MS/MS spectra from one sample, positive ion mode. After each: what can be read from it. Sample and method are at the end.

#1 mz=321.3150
'69.0696' '55' C5H9+
'83.0853' '147' C6H11+
'95.0851' '200' C7H11+
'109.1011' '100' C8H13+
'135.1161' '81' C10H15+
'321.3142' '999' precursor
Interpretation: Best ion formula, uncertain: C22H41O+. Estimated probability 0.89. Retention 18.9 min.

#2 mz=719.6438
'105.0697' '111' C8H9+
'122.0961' '220' C8H12N+
'360.3255' '999' C24H42NO+
Interpretation: [2M+H]+ of C24H41NO; a weak lead is C16 0 N-Acyl 2-phenylethylamine, CCCCCCCCCCCCCCCC(=O)NCCc1ccccc1 or something close to it. Another ion of the same compound would help confirm this. Estimated probability 0.59. Retention 18.0 min.

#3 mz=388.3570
'79.0546' '30'
'105.0695' '999' C8H9+
'122.0961' '172' C8H12N+
'388.3570' '507' precursor
Interpretation: C26H46NO+; most likely C26H45NO as [M+H]+. No structure assigned. Estimated probability 0.74. Retention 19.2 min.
Ranked candidates for C26H45NO [M+H]+: 0.12 N-(1-phenylethyl)octadecanamide, CCCCCCCCCCCCCCCCCC(=O)NC(C)c1ccccc1; 0.88 not listed

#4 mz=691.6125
'105.0698' '115' C8H9+
'122.0961' '230' C8H12N+
'346.3098' '999' C23H40NO+
'348.3163' '27'
Interpretation: C46H79N2O2+; most likely C23H39NO as [2M+H]+. No structure assigned. Class: Fatty Acyls. Another ion of the same compound would help confirm this. Estimated probability 0.84. Retention 17.4 min.

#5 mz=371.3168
'79.0542' '24'
'105.0697' '999' C8H9+
'122.0960' '180'
Interpretation: Tentatively Di(2-ethylhexyl) adipate, CCCCC(CC)COC(=O)CCCCC(=O)OCC(CC)CCCC (C22H42O4, [M+H]+). A better scan would help confirm this. Estimated probability 0.67. Retention 18.7 min.
Ranked candidates for C22H42O4 [M+H]+: 0.67 Di(2-ethylhexyl) adipate, CCCCC(CC)COC(=O)CCCCC(=O)OCC(CC)CCCC; 0.33 not listed

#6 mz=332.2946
'79.0540' '35'
'105.0698' '999' C8H9+
'122.0961' '148' C8H12N+
'332.2942' '479' precursor
Interpretation: C22H38NO+; most likely C22H37NO as [M+H]+. No structure assigned. Estimated probability 0.72. Retention 16.7 min.
Ranked candidates for C22H37NO [M+H]+: 0.10 phenylethylamide 331, CCCCCCCCCCCCCC(=O)NCCc1ccccc1; 0.08 N-[(4-methylphenyl)methyl]tetradecanamide, CCCCCCCCCCCCCC(=O)NCc1ccc(C)cc1; 0.82 not listed

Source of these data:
Species: Pseudoalteromonas
Mass spectrometer: impact II
Study design: Bacteria isolated from Scleractinia corals were cultured on agar or in broth and extracted, either wet or lyophilized. Extracts were tested for activity against pathogenic Vibrio, relevant to Stony Coral Tissue Loss Disease. Media, solvent and LC-MS blanks are included.
Medium: agar
Extract: Wet
Strain: DL2-2.2
Data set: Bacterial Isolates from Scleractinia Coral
